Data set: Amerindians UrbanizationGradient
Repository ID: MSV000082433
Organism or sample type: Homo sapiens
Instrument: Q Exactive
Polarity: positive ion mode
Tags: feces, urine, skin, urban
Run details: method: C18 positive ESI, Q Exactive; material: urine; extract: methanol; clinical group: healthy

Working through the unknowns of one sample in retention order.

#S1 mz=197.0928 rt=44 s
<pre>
111.0441 ... 0.027
112.0393 ... 0.013
120.0445 ... 0.075 [C7H6NO+ (C2H7NO2 lost)]
121.0284 ... 1.000 [C7H5O2+ (C2H8N2O lost)]
121.0473 ... 0.162
122.0317 ... 0.209
125.0708 ... 0.011
140.0342 ... 0.057 [C6H6NO3+ (C3H7N lost)]
150.0075 ... 0.016
151.0502 ... 0.034
151.0862 ... 0.022
</pre>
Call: Likely formula C9H12N2O3 ([M+H]+, ion C9H13N2O3+). This scan alone may not settle the call. Confidence 0.75.

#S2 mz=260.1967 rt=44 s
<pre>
58.0657 ... 0.041 [C3H8N+]
59.0735 ... 0.043
74.0967 ... 0.014
76.0760 ... 1.000 [C3H10NO+]
77.0793 ... 0.011
84.0446 ... 0.063 [C4H6NO+]
86.0966 ... 0.185 [C5H12N+]
98.0601 ... 0.016
121.0648 ... 0.078 [C8H9O+]
130.0500 ... 0.031
132.1020 ... 0.118 [C6H14NO2+]
138.0914 ... 0.018
180.0658 ... 0.015
180.1018 ... 0.029
198.1124 ... 0.032
201.0218 ... 0.012
218.0484 ... 0.014
244.1180 ... 0.024
</pre>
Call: Best ion formula, uncertain: C12H26N3O3+. Confidence 0.51.

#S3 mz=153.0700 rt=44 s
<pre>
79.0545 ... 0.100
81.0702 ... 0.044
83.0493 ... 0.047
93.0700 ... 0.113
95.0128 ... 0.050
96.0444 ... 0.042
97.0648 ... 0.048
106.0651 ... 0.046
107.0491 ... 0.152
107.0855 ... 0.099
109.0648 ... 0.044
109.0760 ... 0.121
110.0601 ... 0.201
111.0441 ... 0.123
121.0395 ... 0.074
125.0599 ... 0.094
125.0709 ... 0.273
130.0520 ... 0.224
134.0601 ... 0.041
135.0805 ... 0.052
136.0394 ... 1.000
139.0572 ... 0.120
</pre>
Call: No formula scored well. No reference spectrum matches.

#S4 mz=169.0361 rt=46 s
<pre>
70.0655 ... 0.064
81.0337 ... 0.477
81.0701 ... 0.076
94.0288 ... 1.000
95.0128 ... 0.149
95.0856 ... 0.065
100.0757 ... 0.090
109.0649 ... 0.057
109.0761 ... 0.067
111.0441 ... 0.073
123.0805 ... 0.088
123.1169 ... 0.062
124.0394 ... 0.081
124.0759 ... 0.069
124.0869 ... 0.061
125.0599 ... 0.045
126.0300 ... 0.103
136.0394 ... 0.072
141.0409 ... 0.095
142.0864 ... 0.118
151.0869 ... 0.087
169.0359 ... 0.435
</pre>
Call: Likely formula C5H4N4O3 ([M+H]+, ion C5H5N4O3+).

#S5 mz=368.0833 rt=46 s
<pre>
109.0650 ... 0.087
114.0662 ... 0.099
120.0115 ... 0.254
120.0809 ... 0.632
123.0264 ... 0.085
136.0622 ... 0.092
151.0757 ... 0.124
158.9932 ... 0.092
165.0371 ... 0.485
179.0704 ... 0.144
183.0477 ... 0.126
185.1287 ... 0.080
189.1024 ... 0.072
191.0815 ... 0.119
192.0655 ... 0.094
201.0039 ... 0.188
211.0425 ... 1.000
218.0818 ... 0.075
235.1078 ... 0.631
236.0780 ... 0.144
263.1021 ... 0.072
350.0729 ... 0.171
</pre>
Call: Neutral losses: H2O to 350.0729. Small ions: 120.0809 C8H10N+, 114.0662 C4H8N3O+, 109.0650 C7H9O+. Possible markers: 120.0809 (phenylalanine immonium). No formula scored well. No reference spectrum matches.

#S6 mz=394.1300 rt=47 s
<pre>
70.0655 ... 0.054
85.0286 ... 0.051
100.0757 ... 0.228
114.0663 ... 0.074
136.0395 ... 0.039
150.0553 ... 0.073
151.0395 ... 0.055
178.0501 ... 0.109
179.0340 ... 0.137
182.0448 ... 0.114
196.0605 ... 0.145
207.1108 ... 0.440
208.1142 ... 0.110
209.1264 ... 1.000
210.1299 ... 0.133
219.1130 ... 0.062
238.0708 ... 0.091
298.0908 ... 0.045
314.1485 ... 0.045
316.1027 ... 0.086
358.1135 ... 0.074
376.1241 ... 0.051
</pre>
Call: Small ions: 85.0286 C4H5O2+, 70.0655 C4H8N+. No formula scored well. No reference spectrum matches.

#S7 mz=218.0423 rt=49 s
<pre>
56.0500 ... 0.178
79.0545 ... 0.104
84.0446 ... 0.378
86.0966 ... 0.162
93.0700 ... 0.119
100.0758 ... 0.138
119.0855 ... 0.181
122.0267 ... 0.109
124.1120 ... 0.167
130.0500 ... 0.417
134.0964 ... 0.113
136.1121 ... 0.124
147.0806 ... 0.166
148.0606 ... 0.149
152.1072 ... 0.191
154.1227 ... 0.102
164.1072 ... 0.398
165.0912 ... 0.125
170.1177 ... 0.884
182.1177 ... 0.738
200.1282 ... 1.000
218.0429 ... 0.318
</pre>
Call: Best ion formula, uncertain: C9H9NNaO4+. This ion alone may not settle the call. Some main peaks are unassigned, so the spectrum may be mixed.

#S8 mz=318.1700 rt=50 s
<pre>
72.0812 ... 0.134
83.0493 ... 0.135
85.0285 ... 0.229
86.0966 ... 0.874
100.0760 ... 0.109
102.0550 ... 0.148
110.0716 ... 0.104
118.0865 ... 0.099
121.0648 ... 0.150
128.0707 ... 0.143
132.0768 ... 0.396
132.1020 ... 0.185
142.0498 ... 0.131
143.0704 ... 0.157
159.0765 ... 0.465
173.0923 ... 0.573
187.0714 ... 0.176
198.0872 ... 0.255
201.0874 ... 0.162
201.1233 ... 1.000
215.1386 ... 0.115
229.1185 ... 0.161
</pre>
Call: Best ion formula, uncertain: C18H24NO4+.
